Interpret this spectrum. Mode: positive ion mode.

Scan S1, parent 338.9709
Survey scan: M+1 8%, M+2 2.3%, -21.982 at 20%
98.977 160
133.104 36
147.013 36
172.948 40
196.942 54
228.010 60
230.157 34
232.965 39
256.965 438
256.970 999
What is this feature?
Tentative formulas, best first: C7H9N4O6P2S+, score 0.18. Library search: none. RT 1095 s. CE 15.

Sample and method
Mass spectrometer: Waters SYNAPT G2-S
